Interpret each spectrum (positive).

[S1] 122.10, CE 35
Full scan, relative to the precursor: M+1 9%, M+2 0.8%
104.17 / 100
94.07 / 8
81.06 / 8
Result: Ion formula probably C8H12N+. The call may need more than this one scan. Eluted at 19.2 min.

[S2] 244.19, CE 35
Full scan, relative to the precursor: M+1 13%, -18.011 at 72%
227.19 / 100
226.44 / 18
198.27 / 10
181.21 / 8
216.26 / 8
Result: Ion formula probably C13H26NO3+. The call may need more than this one scan. Eluted at 15.4 min.

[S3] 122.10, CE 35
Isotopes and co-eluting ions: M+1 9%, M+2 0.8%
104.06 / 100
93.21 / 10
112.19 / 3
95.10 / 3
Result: Ion formula probably C8H12N+. The call may need more than this one scan. Eluted at 18.3 min.

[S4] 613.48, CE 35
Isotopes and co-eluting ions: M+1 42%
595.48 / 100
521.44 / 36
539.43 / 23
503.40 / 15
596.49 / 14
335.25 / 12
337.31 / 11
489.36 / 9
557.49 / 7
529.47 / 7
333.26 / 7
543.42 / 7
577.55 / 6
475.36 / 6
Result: Ion formula probably C39H65O5+. The call may need more than this one scan. Eluted at 16.0 min.

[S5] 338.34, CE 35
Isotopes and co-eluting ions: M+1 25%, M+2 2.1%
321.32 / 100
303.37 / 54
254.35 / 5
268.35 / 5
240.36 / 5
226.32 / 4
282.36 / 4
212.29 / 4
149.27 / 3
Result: Ion formula probably C22H44NO+. The call may need more than this one scan. Eluted at 16.8 min.

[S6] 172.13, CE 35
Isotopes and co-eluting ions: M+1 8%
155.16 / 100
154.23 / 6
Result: Ion formula probably C9H18NO2+. The call may need more than this one scan. Eluted at 14.7 min.

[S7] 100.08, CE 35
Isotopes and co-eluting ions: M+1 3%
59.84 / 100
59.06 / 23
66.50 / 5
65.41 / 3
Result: Ion formula probably C5H10NO+. The call may need more than this one scan. Eluted at 18.5 min.

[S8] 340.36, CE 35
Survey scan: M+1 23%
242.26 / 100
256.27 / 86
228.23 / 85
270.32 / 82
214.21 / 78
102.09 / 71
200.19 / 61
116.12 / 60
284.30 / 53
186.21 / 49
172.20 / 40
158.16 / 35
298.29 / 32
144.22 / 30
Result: Ion formula probably C22H46NO+. The call may need more than this one scan. Eluted at 18.1 min.

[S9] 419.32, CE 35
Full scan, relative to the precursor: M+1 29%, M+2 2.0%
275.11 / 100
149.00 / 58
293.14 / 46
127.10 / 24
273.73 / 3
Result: Ion formula probably C26H43O4+. The call may need more than this one scan. Eluted at 17.3 min.

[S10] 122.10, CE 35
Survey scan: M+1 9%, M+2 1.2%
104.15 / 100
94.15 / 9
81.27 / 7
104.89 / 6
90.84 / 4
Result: Ion formula probably C8H12N+. The call may need more than this one scan. Eluted at 19.5 min.

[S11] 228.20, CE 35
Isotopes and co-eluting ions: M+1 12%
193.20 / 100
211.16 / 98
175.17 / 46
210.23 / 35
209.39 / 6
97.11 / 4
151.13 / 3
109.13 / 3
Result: Ion formula probably C13H26NO2+. The call may need more than this one scan. Eluted at 15.4 min.

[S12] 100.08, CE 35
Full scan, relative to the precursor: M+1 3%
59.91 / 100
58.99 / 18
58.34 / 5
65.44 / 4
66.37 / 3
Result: Ion formula probably C5H10NO+. The call may need more than this one scan. Eluted at 20.3 min.

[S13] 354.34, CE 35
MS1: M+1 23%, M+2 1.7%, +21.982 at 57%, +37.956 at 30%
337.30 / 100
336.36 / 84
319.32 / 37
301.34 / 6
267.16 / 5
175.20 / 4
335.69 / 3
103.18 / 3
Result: Ion formula probably C22H44NO2+. The call may need more than this one scan. Eluted at 15.0 min.

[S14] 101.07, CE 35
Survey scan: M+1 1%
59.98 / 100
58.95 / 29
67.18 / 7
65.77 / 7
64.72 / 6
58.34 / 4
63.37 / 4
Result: Ion formula probably C4H9N2O+. The call may need more than this one scan. Eluted at 17.7 min.

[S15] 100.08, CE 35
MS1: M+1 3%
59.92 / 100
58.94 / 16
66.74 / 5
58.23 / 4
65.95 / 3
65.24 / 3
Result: Ion formula probably C5H10NO+. The call may need more than this one scan. Eluted at 19.4 min.

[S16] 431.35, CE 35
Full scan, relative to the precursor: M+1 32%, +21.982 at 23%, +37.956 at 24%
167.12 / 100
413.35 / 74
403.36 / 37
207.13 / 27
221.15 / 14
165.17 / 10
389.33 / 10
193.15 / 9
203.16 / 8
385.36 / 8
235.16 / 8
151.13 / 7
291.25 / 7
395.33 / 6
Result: Ion formula probably C28H47O3+. The call may need more than this one scan. Eluted at 19.0 min.

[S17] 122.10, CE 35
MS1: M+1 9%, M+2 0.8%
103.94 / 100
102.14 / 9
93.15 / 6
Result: Ion formula probably C8H12N+. The call may need more than this one scan. Eluted at 15.4 min.

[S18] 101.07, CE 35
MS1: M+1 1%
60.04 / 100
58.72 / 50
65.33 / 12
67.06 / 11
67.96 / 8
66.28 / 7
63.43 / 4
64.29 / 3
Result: Ion formula probably C4H9N2O+. The call may need more than this one scan. Eluted at 19.9 min.

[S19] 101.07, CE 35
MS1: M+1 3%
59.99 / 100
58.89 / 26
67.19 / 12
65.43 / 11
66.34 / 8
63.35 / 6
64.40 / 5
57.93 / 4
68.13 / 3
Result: Ion formula probably C4H9N2O+. The call may need more than this one scan. Eluted at 19.3 min.

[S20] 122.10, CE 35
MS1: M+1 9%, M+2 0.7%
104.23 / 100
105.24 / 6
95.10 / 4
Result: Ion formula probably C8H12N+. The call may need more than this one scan. Eluted at 16.5 min.

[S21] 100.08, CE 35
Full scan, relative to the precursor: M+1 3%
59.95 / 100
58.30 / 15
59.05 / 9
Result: Ion formula probably C5H10NO+. The call may need more than this one scan. Eluted at 16.1 min.

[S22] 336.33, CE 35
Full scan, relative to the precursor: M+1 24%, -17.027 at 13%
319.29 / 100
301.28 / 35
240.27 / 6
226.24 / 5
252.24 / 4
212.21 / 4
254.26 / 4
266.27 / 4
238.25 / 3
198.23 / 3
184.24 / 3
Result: Ion formula probably C22H42NO+. The call may need more than this one scan. Eluted at 14.9 min.

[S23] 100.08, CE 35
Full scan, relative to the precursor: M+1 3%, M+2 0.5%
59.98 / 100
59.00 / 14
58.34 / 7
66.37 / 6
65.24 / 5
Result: Ion formula probably C5H10NO+. The call may need more than this one scan. Eluted at 15.7 min.

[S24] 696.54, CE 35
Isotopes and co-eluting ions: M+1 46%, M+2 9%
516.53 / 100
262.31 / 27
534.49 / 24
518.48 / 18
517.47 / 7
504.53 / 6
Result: Ion formula probably C40H74NO8+. The call may need more than this one scan. Eluted at 16.6 min.

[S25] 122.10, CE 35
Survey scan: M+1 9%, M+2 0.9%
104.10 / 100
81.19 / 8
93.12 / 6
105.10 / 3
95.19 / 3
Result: Ion formula probably C8H12N+. The call may need more than this one scan. Eluted at 17.7 min.

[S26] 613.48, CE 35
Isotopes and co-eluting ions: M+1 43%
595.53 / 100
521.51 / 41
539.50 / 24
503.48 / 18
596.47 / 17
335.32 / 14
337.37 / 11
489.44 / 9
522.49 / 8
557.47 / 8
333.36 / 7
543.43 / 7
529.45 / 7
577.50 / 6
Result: Ion formula probably C39H65O5+. The call may need more than this one scan. Eluted at 17.0 min.

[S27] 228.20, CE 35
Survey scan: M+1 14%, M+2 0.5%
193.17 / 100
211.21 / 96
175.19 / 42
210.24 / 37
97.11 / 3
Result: Ion formula probably C13H26NO2+. The call may need more than this one scan. Eluted at 16.8 min.

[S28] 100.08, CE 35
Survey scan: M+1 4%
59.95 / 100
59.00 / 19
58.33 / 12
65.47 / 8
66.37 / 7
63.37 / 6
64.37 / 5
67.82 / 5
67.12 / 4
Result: Ion formula probably C5H10NO+. The call may need more than this one scan. Eluted at 19.6 min.

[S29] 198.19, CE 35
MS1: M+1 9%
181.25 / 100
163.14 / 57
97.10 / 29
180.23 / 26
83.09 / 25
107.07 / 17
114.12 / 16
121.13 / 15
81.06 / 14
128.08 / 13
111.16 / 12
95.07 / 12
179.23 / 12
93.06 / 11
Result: Ion formula probably C12H24NO+. The call may need more than this one scan. Eluted at 15.4 min.

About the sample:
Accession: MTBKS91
